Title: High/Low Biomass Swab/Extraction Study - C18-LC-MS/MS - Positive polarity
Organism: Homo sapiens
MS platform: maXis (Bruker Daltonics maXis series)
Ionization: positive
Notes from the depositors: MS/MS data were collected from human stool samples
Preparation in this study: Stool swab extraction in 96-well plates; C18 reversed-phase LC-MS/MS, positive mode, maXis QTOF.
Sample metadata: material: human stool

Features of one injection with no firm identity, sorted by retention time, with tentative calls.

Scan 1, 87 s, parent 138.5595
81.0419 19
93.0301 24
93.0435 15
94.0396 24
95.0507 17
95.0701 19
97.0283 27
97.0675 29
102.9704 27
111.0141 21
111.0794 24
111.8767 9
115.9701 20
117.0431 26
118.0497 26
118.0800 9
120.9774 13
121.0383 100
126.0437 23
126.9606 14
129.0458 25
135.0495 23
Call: Not annotated.

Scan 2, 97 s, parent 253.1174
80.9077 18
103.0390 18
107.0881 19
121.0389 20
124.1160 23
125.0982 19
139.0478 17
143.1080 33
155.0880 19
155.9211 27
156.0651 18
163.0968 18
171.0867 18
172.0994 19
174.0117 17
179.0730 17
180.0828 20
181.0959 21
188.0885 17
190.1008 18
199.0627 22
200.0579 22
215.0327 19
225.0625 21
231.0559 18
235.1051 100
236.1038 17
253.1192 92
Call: Mass differences fit H2O to 235.1051. By mass alone: 143.1080 C8H15O2+, 103.0390 C4H7O3+.

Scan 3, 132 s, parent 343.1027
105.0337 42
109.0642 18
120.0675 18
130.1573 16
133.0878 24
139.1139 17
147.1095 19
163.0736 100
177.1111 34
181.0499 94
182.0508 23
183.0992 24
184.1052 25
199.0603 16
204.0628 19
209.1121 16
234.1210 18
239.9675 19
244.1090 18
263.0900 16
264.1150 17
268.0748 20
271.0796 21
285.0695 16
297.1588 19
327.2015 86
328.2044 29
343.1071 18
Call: Mass differences fit C6H10O5 to 181.0499.

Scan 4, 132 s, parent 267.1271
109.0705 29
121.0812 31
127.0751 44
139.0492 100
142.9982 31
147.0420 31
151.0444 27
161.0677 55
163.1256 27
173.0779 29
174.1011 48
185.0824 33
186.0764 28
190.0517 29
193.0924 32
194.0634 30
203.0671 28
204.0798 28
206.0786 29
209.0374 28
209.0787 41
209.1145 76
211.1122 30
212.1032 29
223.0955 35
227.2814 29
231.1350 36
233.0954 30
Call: No confident match or formula.

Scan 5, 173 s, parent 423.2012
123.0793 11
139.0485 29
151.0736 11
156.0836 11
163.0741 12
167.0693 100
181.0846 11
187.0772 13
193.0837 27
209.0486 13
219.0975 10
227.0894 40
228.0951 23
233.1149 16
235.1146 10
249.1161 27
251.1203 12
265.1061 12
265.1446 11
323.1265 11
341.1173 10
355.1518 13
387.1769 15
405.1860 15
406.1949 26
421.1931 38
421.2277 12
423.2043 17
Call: Ion formula probably C22H31O8+. This scan alone may not settle the call.

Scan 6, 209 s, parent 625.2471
109.0267 5
110.0788 5
135.1165 4 C10H15+
137.1082 4
159.0799 6 C11H11O+
165.0957 6
167.0873 4 C13H11+
181.0500 100 C9H9O4+
181.1168 5
182.0522 14
185.1769 4
199.0596 13 C9H11O5+
200.0673 6
210.0819 5
221.1172 6 C13H17O3+
227.1312 4
247.1328 6 C15H19O3+
265.1431 30 C15H21O4+
266.1457 10
311.1980 4 C21H27O2+
323.1827 4
325.0896 16 C15H17O8+
343.1023 26 C15H19O9+
349.1933 5 C27H25+
351.1794 4 C19H27O6+
390.1073 4
419.2309 4 C20H35O9+
622.0345 9
Call: Ion formula probably C30H41O14+. (p = 0.57).
Candidates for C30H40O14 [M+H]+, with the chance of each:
  COc1cc(C(=O)OCC2OC(OC3CC4(C)COC(C)(C3)C4(O)C=CC(C)=CC(=O)O)C(O)C(O)C2O)cc(OC)c1O: 29%
  none of these: 71%

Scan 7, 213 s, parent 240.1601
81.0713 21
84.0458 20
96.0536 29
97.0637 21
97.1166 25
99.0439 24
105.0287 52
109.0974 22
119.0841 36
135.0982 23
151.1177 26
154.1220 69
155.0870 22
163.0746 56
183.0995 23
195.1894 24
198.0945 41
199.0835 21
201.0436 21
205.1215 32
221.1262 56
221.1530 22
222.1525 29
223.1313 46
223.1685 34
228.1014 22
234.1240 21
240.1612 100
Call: Ion formula C13H22NO3+; adduct and structure open. Some main peaks are unassigned, so the spectrum may be mixed.

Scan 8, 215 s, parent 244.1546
83.0862 8 C6H11+
90.0527 18
93.0689 7 C7H9+
94.0745 11
95.0880 17
99.0057 8
109.0307 7
109.1011 7 C8H13+
115.0384 7 C5H7O3+
119.0854 10 C9H11+
133.1000 13 C10H13+
137.0952 8 C9H13O+
143.1093 8
149.1046 9
155.1069 100 C9H15O2+
156.1068 12
161.0968 7 C11H13O+
165.0864 8
179.1069 11 C11H15O2+
189.0903 17
199.1509 8
207.1026 9
209.1544 8
225.1122 11
225.1484 10
226.1135 8
226.1445 8 C12H20NO3+
244.1541 12 C12H22NO4+ precursor
Call: Ion formula probably C12H22NO4+. (p = 0.86)

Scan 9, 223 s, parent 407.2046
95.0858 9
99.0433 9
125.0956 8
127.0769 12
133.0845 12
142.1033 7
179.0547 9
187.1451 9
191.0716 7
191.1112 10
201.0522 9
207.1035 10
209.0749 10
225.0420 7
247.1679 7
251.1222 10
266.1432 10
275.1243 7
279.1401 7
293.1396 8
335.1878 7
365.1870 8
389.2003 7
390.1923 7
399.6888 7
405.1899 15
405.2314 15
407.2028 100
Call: Ion formula probably C20H32NaO7+. The call may need more than this one scan.

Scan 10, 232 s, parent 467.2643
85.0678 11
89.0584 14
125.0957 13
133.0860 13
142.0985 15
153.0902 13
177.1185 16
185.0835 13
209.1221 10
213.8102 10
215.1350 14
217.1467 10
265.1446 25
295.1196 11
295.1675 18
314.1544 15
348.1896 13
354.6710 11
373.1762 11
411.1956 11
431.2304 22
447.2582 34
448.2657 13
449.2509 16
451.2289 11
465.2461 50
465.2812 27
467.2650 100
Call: Mass differences fit H2O to 449.2509, HF to 447.2582. By mass alone: 89.0584 C4H9O2+.

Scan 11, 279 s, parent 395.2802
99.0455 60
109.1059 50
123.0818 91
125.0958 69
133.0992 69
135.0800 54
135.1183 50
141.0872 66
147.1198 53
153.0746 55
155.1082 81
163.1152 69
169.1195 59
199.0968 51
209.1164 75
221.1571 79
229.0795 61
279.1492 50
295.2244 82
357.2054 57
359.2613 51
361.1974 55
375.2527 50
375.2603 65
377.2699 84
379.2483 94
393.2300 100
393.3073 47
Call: Ion formula probably C23H39O5+. Some main peaks are unassigned, so the spectrum may be mixed.

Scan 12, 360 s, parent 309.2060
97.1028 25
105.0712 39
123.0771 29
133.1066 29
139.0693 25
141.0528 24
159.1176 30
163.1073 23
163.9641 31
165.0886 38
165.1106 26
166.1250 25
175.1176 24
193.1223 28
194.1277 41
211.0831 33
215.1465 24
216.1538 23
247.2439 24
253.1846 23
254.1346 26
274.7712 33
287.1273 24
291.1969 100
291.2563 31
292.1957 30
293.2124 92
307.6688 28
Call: Ion formula probably C18H29O4+. Some main peaks are unassigned, so the spectrum may be mixed.

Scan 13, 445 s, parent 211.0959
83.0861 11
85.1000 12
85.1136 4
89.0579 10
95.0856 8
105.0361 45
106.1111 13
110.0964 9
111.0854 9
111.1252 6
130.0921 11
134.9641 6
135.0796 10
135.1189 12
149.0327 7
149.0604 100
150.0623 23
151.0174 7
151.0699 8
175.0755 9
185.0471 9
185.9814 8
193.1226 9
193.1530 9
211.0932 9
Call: Ion formula probably C11H15O4+. The call may need more than this one scan.

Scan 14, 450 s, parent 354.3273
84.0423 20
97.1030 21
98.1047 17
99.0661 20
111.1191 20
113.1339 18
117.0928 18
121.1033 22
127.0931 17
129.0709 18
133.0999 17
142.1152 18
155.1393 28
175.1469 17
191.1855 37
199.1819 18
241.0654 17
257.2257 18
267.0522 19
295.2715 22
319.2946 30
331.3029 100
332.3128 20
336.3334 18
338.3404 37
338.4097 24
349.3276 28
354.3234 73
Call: By mass alone: 129.0709 C10H9+, 113.1339 C8H17+.

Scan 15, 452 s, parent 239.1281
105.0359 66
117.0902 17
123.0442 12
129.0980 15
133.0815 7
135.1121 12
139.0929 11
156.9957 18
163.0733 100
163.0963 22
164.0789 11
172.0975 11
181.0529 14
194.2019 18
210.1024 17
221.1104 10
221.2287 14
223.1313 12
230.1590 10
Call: Ion formula probably C13H19O4+. Some main peaks are unassigned, so the spectrum may be mixed.

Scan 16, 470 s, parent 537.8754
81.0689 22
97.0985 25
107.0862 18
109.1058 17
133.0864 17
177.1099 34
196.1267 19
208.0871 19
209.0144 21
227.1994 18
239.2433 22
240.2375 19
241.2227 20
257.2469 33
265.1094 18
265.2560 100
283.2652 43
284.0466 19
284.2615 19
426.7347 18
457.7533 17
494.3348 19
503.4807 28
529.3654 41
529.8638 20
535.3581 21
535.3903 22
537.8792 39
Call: By mass alone: 107.0862 C8H11+.

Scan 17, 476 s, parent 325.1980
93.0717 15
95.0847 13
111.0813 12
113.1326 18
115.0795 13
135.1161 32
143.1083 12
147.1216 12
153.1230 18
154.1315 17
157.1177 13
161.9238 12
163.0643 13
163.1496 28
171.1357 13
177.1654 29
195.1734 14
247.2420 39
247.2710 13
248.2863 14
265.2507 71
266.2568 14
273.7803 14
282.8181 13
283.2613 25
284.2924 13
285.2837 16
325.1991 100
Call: By mass alone: 163.1496 C12H19+, 143.1083 C8H15O2+, 113.1326 C8H17+.

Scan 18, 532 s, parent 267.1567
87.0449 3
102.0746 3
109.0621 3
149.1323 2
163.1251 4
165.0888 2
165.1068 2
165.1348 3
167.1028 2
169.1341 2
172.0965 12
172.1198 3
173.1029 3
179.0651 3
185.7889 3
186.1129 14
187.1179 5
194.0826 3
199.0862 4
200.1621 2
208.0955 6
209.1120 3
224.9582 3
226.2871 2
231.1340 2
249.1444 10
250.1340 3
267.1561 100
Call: Mass differences fit H2O to 249.1444, 2 H2O to 231.1340. By mass alone: 87.0449 C4H7O2+.

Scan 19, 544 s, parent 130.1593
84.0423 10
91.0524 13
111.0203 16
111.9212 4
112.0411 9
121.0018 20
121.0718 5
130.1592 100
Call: Ion formula probably C8H20N+.
